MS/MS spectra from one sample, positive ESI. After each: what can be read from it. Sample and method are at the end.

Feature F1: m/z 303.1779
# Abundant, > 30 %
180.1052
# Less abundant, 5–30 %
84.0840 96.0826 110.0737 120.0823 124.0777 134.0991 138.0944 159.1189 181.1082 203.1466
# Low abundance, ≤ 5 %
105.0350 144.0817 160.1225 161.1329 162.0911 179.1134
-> Best ion formula, uncertain: C15H27O6+. This scan alone may not settle the call. Some main peaks are unassigned, so the spectrum may be mixed. Retention time: 240 s.

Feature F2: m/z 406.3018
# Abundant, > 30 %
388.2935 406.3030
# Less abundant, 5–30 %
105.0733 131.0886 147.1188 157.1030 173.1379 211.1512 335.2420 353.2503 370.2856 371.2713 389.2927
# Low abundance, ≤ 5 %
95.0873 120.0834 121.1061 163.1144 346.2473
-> Mass differences fit H2O to 388.2935. Retention time: 270 s.

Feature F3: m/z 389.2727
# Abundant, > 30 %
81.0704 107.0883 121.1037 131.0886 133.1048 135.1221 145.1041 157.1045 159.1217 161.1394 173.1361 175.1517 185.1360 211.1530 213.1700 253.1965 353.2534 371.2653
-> Mass differences fit 2 H2O to 353.2534. By mass alone: 161.1394 C6H17N4O+, 81.0704 C6H9+. Retention time: 284 s.

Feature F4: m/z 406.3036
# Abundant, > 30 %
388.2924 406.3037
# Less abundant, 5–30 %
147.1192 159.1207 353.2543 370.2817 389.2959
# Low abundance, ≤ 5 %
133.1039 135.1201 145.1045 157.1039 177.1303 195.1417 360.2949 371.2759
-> Mass differences fit H2O to 388.2924, 2 H2O to 370.2817. Retention time: 279 s.

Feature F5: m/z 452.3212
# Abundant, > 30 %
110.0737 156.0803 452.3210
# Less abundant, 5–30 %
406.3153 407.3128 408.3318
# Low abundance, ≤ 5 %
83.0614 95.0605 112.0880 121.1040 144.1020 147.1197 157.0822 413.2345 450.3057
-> Mass differences fit CO2 to 408.3318, CH2O2 to 406.3153. By mass alone: 95.0605 C5H7N2+, 83.0614 C4H7N2+. Retention time: 289 s.

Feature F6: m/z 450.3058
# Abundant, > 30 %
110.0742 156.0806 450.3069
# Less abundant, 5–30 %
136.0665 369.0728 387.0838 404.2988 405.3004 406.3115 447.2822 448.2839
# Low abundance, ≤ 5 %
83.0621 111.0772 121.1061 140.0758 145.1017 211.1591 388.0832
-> Mass differences fit CH2O2 to 404.2988. By mass alone: 156.0806 C11H10N+, 145.1017 C11H13+. Retention time: 281 s.

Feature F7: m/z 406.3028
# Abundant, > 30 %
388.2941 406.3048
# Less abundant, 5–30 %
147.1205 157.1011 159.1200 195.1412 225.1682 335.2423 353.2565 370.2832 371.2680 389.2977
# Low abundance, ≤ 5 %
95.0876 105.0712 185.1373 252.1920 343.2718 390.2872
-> Mass differences fit H2O to 388.2941, H2O + NH3 to 371.2680, 2 H2O to 370.2832. By mass alone: 157.1011 C12H13+. Retention time: 271 s.

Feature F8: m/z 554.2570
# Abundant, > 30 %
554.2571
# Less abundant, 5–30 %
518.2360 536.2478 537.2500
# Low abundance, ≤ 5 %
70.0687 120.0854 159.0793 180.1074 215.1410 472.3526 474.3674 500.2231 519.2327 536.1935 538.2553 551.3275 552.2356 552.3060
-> Mass differences fit H2O to 536.2478, 2 H2O to 518.2360. Retention time: 272 s.

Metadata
Organism or sample type: Mus musculus
Acquired on: maXis
Study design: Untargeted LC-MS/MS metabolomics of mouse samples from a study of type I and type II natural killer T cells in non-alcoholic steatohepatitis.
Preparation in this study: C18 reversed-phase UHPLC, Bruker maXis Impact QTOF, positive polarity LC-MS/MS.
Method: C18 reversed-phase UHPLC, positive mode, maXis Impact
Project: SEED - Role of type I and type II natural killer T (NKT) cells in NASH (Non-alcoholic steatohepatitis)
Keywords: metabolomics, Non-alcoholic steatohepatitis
